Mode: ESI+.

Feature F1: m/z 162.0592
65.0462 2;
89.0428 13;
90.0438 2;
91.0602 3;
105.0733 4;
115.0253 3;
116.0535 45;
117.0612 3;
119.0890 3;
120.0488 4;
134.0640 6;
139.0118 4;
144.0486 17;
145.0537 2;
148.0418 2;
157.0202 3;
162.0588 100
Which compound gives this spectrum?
Likely formula C6H11NO2S ([M+H]+, ion C6H12NO2S+). This scan alone may not settle the call. Estimated probability 0.79. Elutes at 3.4 min.
Peak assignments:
89.0428 C4H9S+
116.0535 C5H10NS+
120.0488 C4H10NOS+
134.0640 C5H12NOS+
144.0486 C6H10NOS+
162.0588 precursor

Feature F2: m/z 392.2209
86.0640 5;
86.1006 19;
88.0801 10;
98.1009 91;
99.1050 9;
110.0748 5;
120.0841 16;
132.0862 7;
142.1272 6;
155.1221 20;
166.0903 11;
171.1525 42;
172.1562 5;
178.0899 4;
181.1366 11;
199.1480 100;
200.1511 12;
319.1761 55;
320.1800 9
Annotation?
Tentative composition C20H30N3O5+. This scan alone may not settle the call. Much of the strong signal is not assigned to this ion. Elutes at 3.5 min.

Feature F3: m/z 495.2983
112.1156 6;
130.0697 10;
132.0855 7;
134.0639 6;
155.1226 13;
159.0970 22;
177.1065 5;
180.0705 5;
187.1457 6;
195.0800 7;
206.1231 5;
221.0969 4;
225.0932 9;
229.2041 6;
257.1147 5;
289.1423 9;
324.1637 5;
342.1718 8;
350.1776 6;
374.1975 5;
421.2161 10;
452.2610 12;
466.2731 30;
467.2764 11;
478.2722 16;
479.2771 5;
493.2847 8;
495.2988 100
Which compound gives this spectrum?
Tentative composition C28H39N4O4+. This scan alone may not settle the call. Estimated probability 0.72. Elutes at 3.4 min.
Peak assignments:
180.0705 C12H8N2+•
187.1457 C9H19N2O2+
195.0800 C12H9N3+•
221.0969 C16H13O+
225.0932 C15H13O2+
229.2041 C11H25N4O+
289.1423 C15H19N3O3+•
324.1637 C20H22NO3+
342.1718 C20H24NO4+
350.1776 C22H24NO3+
374.1975 C19H26N4O4+•
421.2161 C25H29N2O4+
466.2731 C27H36N3O4+
478.2722 C28H36N3O4+
495.2988 precursor
Possible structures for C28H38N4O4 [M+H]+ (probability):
0.11 O=C1CC2NCCCNCCCCN(CCCN1)C(=O)CCc1ccc(O)c(c1)Oc1ccc2cc1 (in silico)
0.89 none of these

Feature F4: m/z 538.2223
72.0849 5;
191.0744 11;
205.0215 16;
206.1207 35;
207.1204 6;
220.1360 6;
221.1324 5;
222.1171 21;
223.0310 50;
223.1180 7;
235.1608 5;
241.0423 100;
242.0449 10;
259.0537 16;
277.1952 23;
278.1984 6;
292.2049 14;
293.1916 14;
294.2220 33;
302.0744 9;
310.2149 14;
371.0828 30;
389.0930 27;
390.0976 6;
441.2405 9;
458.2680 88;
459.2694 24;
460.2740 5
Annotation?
Likely formula C25H35N3O8S ([M+H]+, ion C25H36N3O8S+). This scan alone may not settle the call. Estimated probability 0.76. Elutes at 3.3 min.
Peak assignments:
191.0744 C8H15O3S+
206.1207 C9H20NO2S+
207.1204 C13H19S+
220.1360 C13H18NO2+
222.1171 C9H20NO3S+
310.2149 C16H28N3O3+
371.0828 C16H19O8S+
441.2405 C25H33N2O5+
458.2680 C25H36N3O5+

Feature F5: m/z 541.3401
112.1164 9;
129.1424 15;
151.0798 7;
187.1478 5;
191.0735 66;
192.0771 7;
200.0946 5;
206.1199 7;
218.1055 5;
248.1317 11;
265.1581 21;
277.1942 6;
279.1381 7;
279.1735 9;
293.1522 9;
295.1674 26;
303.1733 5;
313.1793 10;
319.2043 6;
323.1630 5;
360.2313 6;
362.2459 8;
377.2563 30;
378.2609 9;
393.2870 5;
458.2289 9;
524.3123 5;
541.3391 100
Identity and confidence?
Tentative composition C30H45N4O5+. This scan alone may not settle the call. Estimated probability 0.73. Elutes at 3.3 min.
Peak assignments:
191.0735 C14H9N+•
206.1199 C12H16NO2+
248.1317 C17H16N2+•
265.1581 C14H21N2O3+
277.1942 C16H25N2O2+
279.1735 C15H23N2O3+
293.1522 C15H21N2O4+
295.1674 C15H23N2O4+
303.1733 C17H23N2O3+
313.1793 C15H25N2O5+
319.2043 C18H27N2O3+
323.1630 C16H23N2O5+
360.2313 C20H30N3O3+
362.2459 C20H32N3O3+
377.2563 C20H33N4O3+
393.2870 C21H37N4O3+
524.3123 C30H42N3O5+
541.3391 precursor

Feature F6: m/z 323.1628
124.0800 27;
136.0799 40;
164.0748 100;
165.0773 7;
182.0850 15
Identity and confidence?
Composition C16H23N2O5+; not identified further. This scan alone may not settle the call. Much of the strong signal is not assigned to this ion. Elutes at 3.5 min.

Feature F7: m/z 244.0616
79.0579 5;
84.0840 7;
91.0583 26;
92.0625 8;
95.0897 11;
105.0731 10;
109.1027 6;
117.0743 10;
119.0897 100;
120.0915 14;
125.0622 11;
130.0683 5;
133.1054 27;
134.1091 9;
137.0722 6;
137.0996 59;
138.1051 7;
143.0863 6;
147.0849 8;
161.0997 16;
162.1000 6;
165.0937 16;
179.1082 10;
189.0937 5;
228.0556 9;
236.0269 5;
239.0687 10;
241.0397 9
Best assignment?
Tentative composition C8H15NNaO4S+. This ion alone may not settle the call. Much of the strong signal is not assigned to this ion. Elutes at 3.4 min.

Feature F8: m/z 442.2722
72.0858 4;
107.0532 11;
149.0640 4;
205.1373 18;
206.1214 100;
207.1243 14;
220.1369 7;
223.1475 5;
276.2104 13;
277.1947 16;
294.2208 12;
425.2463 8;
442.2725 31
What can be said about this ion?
Tentative composition C25H36N3O4+. This scan alone may not settle the call. Much of the strong signal is not assigned to this ion. Elutes at 3.4 min.

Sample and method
Organism or sample type: Mus musculus
Acquired on: impact
Preparation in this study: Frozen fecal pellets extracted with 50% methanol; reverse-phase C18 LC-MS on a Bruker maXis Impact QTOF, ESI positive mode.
Method: LC-MS C18 positive ESI, maXis Impact
Treatment: Trypanosoma cruzi infection (CL+Luc)
Health: Chagas disease (infected)
Latitude and longitude as deposited: 32.84 N, 117.26 W
Material: feces
Time: day 35 post-infection
Extract: 50% methanol
Infection phase: post
Keywords: Chagas, fecal, Trypanosoma cruzi
Repository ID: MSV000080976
